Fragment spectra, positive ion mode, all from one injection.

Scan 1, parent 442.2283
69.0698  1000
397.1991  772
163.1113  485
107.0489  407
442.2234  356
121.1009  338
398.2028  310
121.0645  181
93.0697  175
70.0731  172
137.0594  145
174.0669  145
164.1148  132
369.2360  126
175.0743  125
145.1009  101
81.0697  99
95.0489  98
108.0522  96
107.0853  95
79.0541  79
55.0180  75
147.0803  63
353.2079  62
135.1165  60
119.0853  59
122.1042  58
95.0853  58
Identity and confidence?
Fragments with one fitting formula: 163.1113 C11H15O+, 145.1009 C11H13+, 137.0594 C8H9O2+, 135.1165 C10H15+, 121.0645 C8H9O+, 119.0853 C9H11+, 107.0853 C8H11+, 107.0489 C7H7O+, 95.0853 C7H11+, 95.0489 C6H7O+, 93.0697 C7H9+, 81.0697 C6H9+, 79.0541 C6H7+, 69.0698 C5H9+, 55.0180 C3H3O+. RT = 372 s

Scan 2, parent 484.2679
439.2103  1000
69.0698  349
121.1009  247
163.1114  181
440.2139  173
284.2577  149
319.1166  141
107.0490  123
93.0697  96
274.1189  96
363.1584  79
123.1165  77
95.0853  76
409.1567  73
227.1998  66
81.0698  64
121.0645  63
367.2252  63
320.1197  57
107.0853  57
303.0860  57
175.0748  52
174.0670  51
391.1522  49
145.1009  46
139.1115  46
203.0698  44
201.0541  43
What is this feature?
Tentative composition C26H39NNaO6+. A better scan would help confirm this. (p = 0.66). RT = 373 s.
Assigned peaks: 367.2252 C24H31O3+; 319.1166 C17H19O6+; 303.0860 C16H15O6+; 284.2577 C17H34NO2+; 227.1998 C14H27O2+; 203.0698 C12H11O3+; 201.0541 C12H9O3+; 175.0748 C11H11O2+; 163.1114 C11H15O+; 145.1009 C11H13+; 139.1115 C9H15O+; 123.1165 C9H15+; 121.0645 C8H9O+; 107.0853 C8H11+; 107.0490 C7H7O+; 95.0853 C7H11+; 93.0697 C7H9+; 81.0698 C6H9+; 69.0698 C5H9+

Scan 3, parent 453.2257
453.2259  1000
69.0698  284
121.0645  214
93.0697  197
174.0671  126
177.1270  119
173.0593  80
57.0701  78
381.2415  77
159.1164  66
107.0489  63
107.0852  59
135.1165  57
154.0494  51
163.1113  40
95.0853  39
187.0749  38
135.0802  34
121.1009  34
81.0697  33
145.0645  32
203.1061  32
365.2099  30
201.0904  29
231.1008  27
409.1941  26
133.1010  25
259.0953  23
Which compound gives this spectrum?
Ion C27H33O6+, likely [M+H]+ of C27H32O6; structure open. (p = 0.78). RT = 373 s.
Candidates for C27H32O6 [M+H]+, with the chance of each: CCCCCC=CC=CC=CC(=O)C1C(=O)OC2(C)C(=O)C=C3C=C(CC(C)O)OC=C3C12, p=0.17; CCC(C)C=C(C)C=CC=CC(=O)C1C(=O)OC2(C)C(=O)C=C3C=C(CC(C)O)OC=C3C12 (in silico), p=0.05; something else, p=0.78
Assigned peaks: 453.2259 precursor; 381.2415 C25H33O3+; 365.2099 C24H29O3+; 259.0953 C15H15O4+; 231.1008 C14H15O3+; 203.1061 C13H15O2+; 201.0904 C13H13O2+; 187.0749 C12H11O2+; 177.1270 C12H17O+; 174.0671 C11H10O2+•; 173.0593 C11H9O2+; 163.1113 C11H15O+; 159.1164 C12H15+; 145.0645 C10H9O+; 135.1165 C10H15+; 135.0802 C9H11O+; 133.1010 C10H13+; 121.0645 C8H9O+; 107.0852 C8H11+; 107.0489 C7H7O+; 95.0853 C7H11+; 93.0697 C7H9+; 81.0697 C6H9+; 69.0698 C5H9+; 57.0701 C4H9+

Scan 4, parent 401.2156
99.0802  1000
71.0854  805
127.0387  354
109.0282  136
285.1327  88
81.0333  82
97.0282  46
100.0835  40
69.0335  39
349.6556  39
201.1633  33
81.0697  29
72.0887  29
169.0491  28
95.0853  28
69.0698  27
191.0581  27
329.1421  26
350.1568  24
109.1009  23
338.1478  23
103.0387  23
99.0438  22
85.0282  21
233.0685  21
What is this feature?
Ion C20H33O8+, likely [M+H]+ of C20H32O8; structure open. (p = 0.72). RT = 374 s.
Assigned peaks: 285.1327 C14H21O6+; 127.0387 C6H7O3+; 109.0282 C6H5O2+; 99.0802 C6H11O+; 97.0282 C5H5O2+; 81.0333 C5H5O+; 71.0854 C5H11+

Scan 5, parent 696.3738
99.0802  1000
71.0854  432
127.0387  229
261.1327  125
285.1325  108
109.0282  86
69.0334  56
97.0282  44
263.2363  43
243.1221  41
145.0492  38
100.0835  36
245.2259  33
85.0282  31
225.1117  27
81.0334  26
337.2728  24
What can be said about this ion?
Fragments with one fitting formula: 127.0387 C6H7O3+, 109.0282 C6H5O2+, 99.0802 C6H11O+, 71.0854 C5H11+, 69.0334 C4H5O+. Ranked ion formulas (unconfirmed): C39H54NO10+ (97% of fragment height). RT = 374 s

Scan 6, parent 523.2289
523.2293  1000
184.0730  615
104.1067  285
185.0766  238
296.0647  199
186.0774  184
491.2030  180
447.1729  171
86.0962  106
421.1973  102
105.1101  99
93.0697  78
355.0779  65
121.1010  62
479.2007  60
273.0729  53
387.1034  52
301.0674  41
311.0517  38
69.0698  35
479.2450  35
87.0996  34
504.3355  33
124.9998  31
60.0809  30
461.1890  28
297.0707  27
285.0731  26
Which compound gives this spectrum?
Precursor loses CH4O to 491.2030. Fragments with one fitting formula: 104.1067 C5H14NO+, 93.0697 C7H9+, 86.0962 C5H12N+, 69.0698 C5H9+. RT = 375 s

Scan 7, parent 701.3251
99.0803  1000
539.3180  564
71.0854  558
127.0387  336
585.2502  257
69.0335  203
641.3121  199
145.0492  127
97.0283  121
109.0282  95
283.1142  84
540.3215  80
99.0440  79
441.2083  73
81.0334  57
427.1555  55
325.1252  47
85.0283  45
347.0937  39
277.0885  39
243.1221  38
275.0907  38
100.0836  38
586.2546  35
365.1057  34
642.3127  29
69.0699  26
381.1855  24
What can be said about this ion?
Fragments with one fitting formula: 145.0492 C6H9O4+, 127.0387 C6H7O3+, 109.0282 C6H5O2+, 99.0803 C6H11O+, 99.0440 C5H7O2+, 97.0283 C5H5O2+, 81.0334 C5H5O+, 71.0854 C5H11+, 69.0335 C4H5O+. RT = 375 s

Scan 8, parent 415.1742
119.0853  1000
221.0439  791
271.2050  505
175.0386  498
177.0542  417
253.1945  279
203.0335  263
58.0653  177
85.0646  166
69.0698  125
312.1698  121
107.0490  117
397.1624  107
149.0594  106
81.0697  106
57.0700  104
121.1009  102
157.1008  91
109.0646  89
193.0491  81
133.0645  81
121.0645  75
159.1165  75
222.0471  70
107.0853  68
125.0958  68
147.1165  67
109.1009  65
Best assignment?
Tentative composition C23H27O7+. A better scan would help confirm this. (p = 0.75). RT = 375 s.
Assigned peaks: 397.1624 C23H25O6+; 253.1945 C19H25+; 221.0439 C11H9O5+; 203.0335 C11H7O4+; 193.0491 C10H9O4+; 177.0542 C10H9O3+; 175.0386 C10H7O3+; 159.1165 C12H15+; 157.1008 C12H13+; 149.0594 C9H9O2+; 147.1165 C11H15+; 133.0645 C9H9O+; 125.0958 C8H13O+; 121.0645 C8H9O+; 119.0853 C9H11+; 109.1009 C8H13+; 109.0646 C7H9O+; 107.0853 C8H11+; 107.0490 C7H7O+; 85.0646 C5H9O+; 81.0697 C6H9+; 69.0698 C5H9+; 57.0700 C4H9+

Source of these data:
Species: Alternaria
Acquired on: Q Exactive
Study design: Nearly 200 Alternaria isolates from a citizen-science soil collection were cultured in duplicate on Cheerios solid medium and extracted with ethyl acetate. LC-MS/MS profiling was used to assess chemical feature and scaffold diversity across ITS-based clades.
Extract: ethyl acetate
Method: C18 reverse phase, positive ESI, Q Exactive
Time: 3 weeks
Material: fungal culture extract
Dataset: Chemical and Genetic Fungal Diversity
Tags: LCMS, ALTERNARIA
